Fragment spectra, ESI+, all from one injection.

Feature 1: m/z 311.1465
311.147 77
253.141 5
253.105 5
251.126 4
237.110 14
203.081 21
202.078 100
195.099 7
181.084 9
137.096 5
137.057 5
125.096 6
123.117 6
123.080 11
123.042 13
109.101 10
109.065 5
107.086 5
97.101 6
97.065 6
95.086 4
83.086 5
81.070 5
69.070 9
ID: Tentative composition C14H24NaO6+. Observed at 809 s.

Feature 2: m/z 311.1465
311.147 100 C14H24NaO6+ (precursor)
253.141 9 C12H22NaO4+ (C2H2O2 lost)
237.110 21 C11H18NaO4+ (C3H6O2 lost)
203.082 15
202.078 93
195.099 8 C9H16NaO3+ (C5H8O3 lost)
193.084 9 C9H14NaO3+ (C5H10O3 lost)
181.084 10 C8H14NaO3+ (C6H10O3 lost)
151.148 5 C11H19+ (C3H5NaO6 lost)
137.096 5 C9H13O+ (C5H11NaO5 lost)
137.057 10 C6H10NaO2+ (C8H14O4 lost)
135.117 10 C10H15+ (C4H9NaO6 lost)
123.117 7 C9H15+ (C5H9NaO6 lost)
123.081 8 C8H11O+ (C6H13NaO5 lost)
123.042 19 C5H8NaO2+ (C9H16O4 lost)
121.101 7 C9H13+ (C5H11NaO6 lost)
111.080 5 C7H11O+
109.101 10 C8H13+
107.086 7 C8H11+
97.101 10 C7H13+
97.065 7 C6H9O+
95.086 12 C7H11+
93.070 6 C7H9+
83.085 10 C6H11+
81.070 10 C6H9+
69.070 17 C5H9+
67.054 6 C5H7+
57.033 5 C3H5O+
ID: Tentative composition C14H24NaO6+. Observed at 815 s.

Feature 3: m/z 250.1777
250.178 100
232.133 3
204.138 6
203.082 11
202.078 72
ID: Composition C13H25NNaO2+; not identified further. Another ion of the same compound would help confirm this. Observed at 811 s.

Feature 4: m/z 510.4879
510.488 100 C32H64NO3+ (precursor)
492.477 5 C32H62NO2+ (H2O lost)
462.467 1 C31H60NO+ (CH4O2 lost)
284.315 1
284.295 13 C18H38NO+
266.284 11 C18H36N+
254.284 1 C17H36N+
244.227 7 C14H30NO2+
226.217 1 C14H28NO+
203.082 1
202.078 7
123.117 1 C9H15+
111.117 1 C8H15+
109.101 2 C8H13+
97.101 3 C7H13+
95.085 4 C7H11+
83.085 3 C6H11+
81.070 4 C6H9+
71.086 1 C5H11+
69.070 3 C5H9+
67.054 2 C5H7+
60.044 6 C2H6NO+
57.070 1 C4H9+
ID: A weak lead: Cer 32:0;O3, C32H65NO4, [M+H-H2O]+. Observed at 816 s.

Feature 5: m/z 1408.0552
686.516 5
528.499 32
510.488 72 C32H64NO3+
510.444 6
492.477 5 C32H62NO2+
284.295 21 C18H38NO+
266.284 14 C18H36N+
244.227 8 C14H30NO2+
203.081 15
202.078 100
ID: Tentatively Alpha-Galactouronosylceramide II, CCCCCCCCCCCCCCCC(O)C(COC1OC(C(=O)O)C(O)C(O)C1O)NC(=O)C(O)CCCCCCCCCCCC or a related isomer (C38H73NO10, [2M+H]+). Likely class: Sphingolipids. Another ion of the same compound would help confirm this. Observed at 814 s.

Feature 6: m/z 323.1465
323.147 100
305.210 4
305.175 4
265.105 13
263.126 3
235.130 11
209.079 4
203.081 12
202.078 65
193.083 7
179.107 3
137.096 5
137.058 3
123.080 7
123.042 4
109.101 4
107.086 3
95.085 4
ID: Tentative composition C15H24NaO6+. Observed at 809 s.

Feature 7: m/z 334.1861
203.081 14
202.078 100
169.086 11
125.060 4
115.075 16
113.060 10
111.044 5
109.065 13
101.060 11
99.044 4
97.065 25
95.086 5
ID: Tentative composition C15H28NO7+. Another ion of the same compound would help confirm this. Some main peaks are unassigned, so the spectrum may be mixed. Observed at 810 s.

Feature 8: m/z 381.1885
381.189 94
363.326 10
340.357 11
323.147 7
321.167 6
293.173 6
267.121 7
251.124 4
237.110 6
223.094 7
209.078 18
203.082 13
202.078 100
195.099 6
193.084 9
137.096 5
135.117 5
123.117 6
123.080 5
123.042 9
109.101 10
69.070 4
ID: Ion C18H30NaO7+, likely [M+Na]+ of C18H30O7; structure open. Observed at 814 s.

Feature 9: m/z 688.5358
688.526 19
670.526 10 C38H72NO8+ (H2O lost)
512.504 67 C32H66NO3+ (C6H8O6 lost)
494.493 100 C32H64NO2+ (C6H10O7 lost)
476.484 4
302.305 5 C18H40NO2+
284.295 30 C18H38NO+
266.284 15 C18H36N+
228.232 18 C14H30NO+
203.081 10
202.078 55
95.086 7 C7H11+
81.070 5 C6H9+
ID: Tentatively alpha-glucuronyl ceramide, CCCCCCCCCCCCCCCC(O)C(COC1OC(C(=O)O)C(O)C(O)C1O)NC(=O)CCCCCCCCCCCCC or a related isomer (C38H73NO9, [M+H]+). Likely class: Sphingolipids. Observed at 813 s.
Possible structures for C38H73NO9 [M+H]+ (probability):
- alpha-glucuronyl ceramide, CCCCCCCCCCCCCCCC(O)C(COC1OC(C(=O)O)C(O)C(O)C1O)NC(=O)CCCCCCCCCCCCC, p=59%
- other, p=41%

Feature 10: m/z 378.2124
203.082 12
202.078 100
123.081 9 C8H11O+
115.075 8 C6H11O2+
113.060 8 C6H9O2+
111.080 14 C7H11O+
101.060 9 C5H9O2+
99.044 15 C5H7O2+
97.065 17 C6H9O+
71.049 5 C4H7O+
69.070 4 C5H9+
59.049 5 C3H7O+
57.033 9 C3H5O+
55.054 4 C4H7+
ID: Tentative composition C17H32NO8+. Observed at 815 s.
Possible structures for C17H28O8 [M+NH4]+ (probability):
- C(OCC(COCC1CO1)(COCC1CO1)COCC1CO1)C1CO1, p=19%
- other, p=81%

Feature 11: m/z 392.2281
203.081 19
202.078 100
171.102 4 C9H15O3+
137.096 4 C9H13O+
123.081 8 C8H11O+
115.076 8 C6H11O2+
113.060 14 C6H9O2+
109.065 4 C7H9O+
101.060 7 C5H9O2+
99.044 10 C5H7O2+
97.065 16 C6H9O+
59.049 4 C3H7O+
ID: Tentative composition C18H34NO8+. Another ion of the same compound would help confirm this. Observed at 812 s.

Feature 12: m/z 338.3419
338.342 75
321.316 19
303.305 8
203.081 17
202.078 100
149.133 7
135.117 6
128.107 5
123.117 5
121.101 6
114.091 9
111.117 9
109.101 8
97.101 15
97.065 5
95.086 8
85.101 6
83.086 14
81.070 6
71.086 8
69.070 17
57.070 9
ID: Composition C22H44NO+; not identified further. Observed at 811 s.

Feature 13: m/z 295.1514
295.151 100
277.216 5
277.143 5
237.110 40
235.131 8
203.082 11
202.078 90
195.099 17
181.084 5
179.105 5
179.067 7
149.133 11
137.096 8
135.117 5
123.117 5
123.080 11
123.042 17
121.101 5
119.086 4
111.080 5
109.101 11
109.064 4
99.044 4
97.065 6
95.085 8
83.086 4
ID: Probably not a sample metabolite as such: magnesium adduct ion, MgC16H24O2Na+. Observed at 809 s.

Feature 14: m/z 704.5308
686.519 6 C38H72NO9+ (H2O lost)
528.498 52 C32H66NO4+ (C6H8O6 lost)
510.488 100 C32H64NO3+ (C6H10O7 lost)
492.477 8 C32H62NO2+
284.295 21 C18H38NO+
266.284 15 C18H36N+
244.227 8 C14H30NO2+
202.078 10
ID: Tentatively Alpha-Galactouronosylceramide II, CCCCCCCCCCCCCCCC(O)C(COC1OC(C(=O)O)C(O)C(O)C1O)NC(=O)C(O)CCCCCCCCCCCC or a related isomer (C38H73NO10, [M+H]+). Likely class: Sphingolipids. Observed at 812 s.
Possible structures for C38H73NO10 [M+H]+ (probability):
- Alpha-Galactouronosylceramide II, CCCCCCCCCCCCCCCC(O)C(COC1OC(C(=O)O)C(O)C(O)C1O)NC(=O)C(O)CCCCCCCCCCCC, p=69%
- other, p=31%

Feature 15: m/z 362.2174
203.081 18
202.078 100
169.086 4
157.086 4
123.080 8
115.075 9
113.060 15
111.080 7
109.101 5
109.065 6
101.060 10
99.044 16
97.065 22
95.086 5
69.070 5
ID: Tentative composition C17H32NO7+. Another ion of the same compound would help confirm this. Some main peaks are unassigned, so the spectrum may be mixed. Observed at 815 s.

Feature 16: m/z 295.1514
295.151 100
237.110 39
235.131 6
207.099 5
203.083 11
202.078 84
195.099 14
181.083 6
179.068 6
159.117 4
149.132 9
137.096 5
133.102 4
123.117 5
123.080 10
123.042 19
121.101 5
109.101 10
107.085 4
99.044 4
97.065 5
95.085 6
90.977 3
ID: Probably not a sample metabolite as such: magnesium adduct ion, MgC16H24O2Na+. Observed at 815 s.

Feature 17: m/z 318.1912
283.154 5 C15H23O5+ (H2O + NH3 lost)
283.118 5
226.986 5
225.113 5 C12H17O4+ (C3H11NO2 lost)
203.081 15
202.078 100
179.107 5
169.086 13 C9H13O3+ (C6H15NO3 lost)
165.091 6 C10H13O2+ (C5H15NO4 lost)
157.086 13 C8H13O3+ (C7H15NO3 lost)
155.107 10 C9H15O2+ (C6H13NO4 lost)
137.096 6 C9H13O+ (C6H15NO5 lost)
123.117 5 C9H15+ (C6H13NO6 lost)
123.081 10 C8H11O+ (C7H17NO5 lost)
121.101 5 C9H13+ (C6H15NO6 lost)
115.075 13 C6H11O2+
113.060 17 C6H9O2+
111.080 6 C7H11O+
111.044 5 C6H7O2+
109.101 9 C8H13+
109.065 8 C7H9O+
101.060 25 C5H9O2+
99.080 7 C6H11O+
99.044 30 C5H7O2+
97.065 33 C6H9O+
95.086 12 C7H11+
69.070 4 C5H9+
59.049 7 C3H7O+
ID: Tentative composition C15H28NO6+. The call may need more than this one scan. Observed at 814 s.

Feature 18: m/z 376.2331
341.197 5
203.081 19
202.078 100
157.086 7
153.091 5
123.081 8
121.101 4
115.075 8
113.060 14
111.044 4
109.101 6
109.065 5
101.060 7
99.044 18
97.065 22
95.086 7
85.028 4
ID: Tentative composition C18H34NO7+. Another ion of the same compound would help confirm this. Observed at 816 s.

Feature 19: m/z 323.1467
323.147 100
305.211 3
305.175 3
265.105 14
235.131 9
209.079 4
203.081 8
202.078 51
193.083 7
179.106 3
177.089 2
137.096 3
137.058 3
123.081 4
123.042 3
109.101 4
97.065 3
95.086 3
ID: Tentative composition C15H24NaO6+. Observed at 815 s.

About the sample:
Listed for the study as a whole: Synechococcus, environmental samples
Acquired on: Orbitrap Exploris 480
Study design: An interlaboratory ring trial of LC-MS/MS on dissolved organic matter (DOM) from seawater mixed with a Synechococcus algal extract at defined proportions. The design compares sample mixes of marine DOM and algal extract, with blanks and QC mixes, to test reproducibility across laboratories.
Material: algal extract only
Method: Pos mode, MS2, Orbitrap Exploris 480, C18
Dataset: DOM Interlab Ring Trial LCMS - Lab 26
